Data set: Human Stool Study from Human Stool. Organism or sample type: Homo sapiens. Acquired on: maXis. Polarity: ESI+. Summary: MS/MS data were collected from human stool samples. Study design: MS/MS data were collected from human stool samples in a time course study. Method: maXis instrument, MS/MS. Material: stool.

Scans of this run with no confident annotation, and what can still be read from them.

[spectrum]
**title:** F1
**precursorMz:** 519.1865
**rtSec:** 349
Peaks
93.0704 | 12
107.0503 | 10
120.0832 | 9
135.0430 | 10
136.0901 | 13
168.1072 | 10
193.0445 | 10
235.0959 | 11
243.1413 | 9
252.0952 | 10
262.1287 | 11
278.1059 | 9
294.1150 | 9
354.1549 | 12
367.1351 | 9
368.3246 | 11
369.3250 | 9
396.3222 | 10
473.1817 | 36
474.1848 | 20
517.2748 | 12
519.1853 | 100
Mass differences fit CH2O2 to 473.1817. By mass alone: 107.0503 C7H7O+, 93.0704 C7H9+. No formula scored well. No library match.

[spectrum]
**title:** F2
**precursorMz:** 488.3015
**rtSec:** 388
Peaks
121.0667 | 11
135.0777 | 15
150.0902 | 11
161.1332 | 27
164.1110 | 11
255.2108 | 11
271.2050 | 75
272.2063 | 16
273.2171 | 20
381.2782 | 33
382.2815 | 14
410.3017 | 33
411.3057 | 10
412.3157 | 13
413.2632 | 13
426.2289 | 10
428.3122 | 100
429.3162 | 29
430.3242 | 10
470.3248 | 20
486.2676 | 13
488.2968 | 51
By mass alone: 161.1332 C12H17+. No formula scored well. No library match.

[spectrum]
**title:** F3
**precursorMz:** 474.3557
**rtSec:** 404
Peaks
145.1021 | 24 "C11H13+"
149.0953 | 49 "C10H13O+"
149.1320 | 20 "C11H17+"
161.1337 | 42 "C12H17+"
163.1152 | 22
163.1482 | 23 "C12H19+"
173.1346 | 19
175.1478 | 18 "C13H19+"
199.1479 | 18 "C15H19+"
215.1811 | 20 "C16H23+"
255.2104 | 17 "C19H27+"
273.2204 | 40 "C19H29O+"
274.2157 | 25 "C18H28NO+"
311.0656 | 19
385.3104 | 50 "C26H41O2+ (loss of C3H7NO2)"
396.3285 | 36 "C27H42NO+ (loss of C2H6O3)"
397.3349 | 19 "C27H43NO+•"
414.3347 | 100 "C27H44NO2+ (loss of C2H4O2)"
415.3324 | 44
456.3398 | 22
472.3030 | 21
474.3552 | 48 "C29H48NO4+ (precursor)"
Best ion formula, uncertain: C29H48NO4+. (p = 0.80)

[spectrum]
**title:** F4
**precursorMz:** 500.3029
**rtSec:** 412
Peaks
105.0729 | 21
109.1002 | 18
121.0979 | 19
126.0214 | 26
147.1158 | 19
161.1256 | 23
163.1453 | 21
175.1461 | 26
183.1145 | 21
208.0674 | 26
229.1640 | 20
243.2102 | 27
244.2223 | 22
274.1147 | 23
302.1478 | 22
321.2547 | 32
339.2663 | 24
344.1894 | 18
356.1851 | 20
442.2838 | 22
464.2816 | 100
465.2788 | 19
Ion formula C26H46NO6S+; adduct and structure open.

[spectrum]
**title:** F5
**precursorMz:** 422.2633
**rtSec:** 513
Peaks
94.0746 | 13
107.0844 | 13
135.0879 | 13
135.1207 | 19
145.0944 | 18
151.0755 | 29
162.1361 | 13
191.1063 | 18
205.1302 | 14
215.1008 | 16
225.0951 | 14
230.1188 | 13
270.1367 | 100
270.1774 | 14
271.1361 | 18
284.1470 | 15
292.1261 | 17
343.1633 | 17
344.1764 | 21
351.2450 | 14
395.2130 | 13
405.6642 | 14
No formula scored well. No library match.

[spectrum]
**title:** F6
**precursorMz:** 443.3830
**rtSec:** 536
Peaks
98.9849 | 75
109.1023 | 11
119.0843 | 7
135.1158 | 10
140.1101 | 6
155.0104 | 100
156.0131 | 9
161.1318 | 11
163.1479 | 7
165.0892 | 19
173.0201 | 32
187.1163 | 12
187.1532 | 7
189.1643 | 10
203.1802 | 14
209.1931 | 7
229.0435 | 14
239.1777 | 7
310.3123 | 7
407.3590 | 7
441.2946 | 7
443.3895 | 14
By mass alone: 163.1479 C12H19+, 109.1023 C8H13+. No formula scored well. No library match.

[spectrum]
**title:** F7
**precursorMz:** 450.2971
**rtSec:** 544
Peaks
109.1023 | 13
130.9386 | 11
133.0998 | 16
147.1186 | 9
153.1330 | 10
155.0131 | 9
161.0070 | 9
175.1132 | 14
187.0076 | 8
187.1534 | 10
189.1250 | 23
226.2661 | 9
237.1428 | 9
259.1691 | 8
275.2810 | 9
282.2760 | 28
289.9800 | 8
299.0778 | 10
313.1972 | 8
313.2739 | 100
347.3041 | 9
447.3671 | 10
By mass alone: 109.1023 C8H13+. No formula scored well. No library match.

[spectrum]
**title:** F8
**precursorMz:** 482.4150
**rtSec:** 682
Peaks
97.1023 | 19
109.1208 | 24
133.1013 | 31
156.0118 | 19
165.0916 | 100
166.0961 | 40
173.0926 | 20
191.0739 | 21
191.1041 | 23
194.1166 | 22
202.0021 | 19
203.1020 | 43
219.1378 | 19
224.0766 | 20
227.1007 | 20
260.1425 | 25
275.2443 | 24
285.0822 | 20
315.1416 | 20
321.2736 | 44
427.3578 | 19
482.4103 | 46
By mass alone: 133.1013 C10H13+, 97.1023 C7H13+. No formula scored well. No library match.

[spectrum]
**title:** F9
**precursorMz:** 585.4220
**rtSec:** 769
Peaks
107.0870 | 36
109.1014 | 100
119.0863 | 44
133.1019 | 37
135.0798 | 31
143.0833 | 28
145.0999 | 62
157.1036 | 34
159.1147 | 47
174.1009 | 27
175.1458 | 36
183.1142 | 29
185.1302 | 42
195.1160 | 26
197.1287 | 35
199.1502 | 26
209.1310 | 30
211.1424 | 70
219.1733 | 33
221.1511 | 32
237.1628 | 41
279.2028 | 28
By mass alone: 133.1019 C10H13+, 119.0863 C9H11+, 109.1014 C8H13+. No formula scored well. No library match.

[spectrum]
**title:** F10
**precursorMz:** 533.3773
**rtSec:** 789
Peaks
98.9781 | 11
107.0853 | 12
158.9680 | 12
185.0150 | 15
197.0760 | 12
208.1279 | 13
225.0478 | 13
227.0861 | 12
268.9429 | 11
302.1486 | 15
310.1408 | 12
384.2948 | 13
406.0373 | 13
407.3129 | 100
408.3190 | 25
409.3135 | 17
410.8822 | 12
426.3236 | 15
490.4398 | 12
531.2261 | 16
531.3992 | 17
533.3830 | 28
By mass alone: 107.0853 C8H11+. No formula scored well. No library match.

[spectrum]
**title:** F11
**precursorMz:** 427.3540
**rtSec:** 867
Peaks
121.0677 | 5
135.0774 | 5
137.0968 | 4 "C9H13O+"
139.0744 | 7 "C8H11O2+"
149.0955 | 11 "C10H13O+"
159.1149 | 5
163.1111 | 20 "C11H15O+"
164.0838 | 5
165.0906 | 100 "C10H13O2+"
166.0950 | 10
167.0694 | 5
173.1320 | 4 "C13H17+"
175.1124 | 7 "C12H15O+"
177.0905 | 16 "C11H13O2+"
189.1258 | 5
191.1066 | 16 "C12H15O2+"
205.1214 | 24 "C13H17O2+"
215.1414 | 7
219.1388 | 17 "C14H19O2+"
233.1506 | 6
261.1830 | 6
425.3565 | 5
Best ion formula, uncertain: C29H47O2+. Class: Prenol lipids. (p = 0.55)
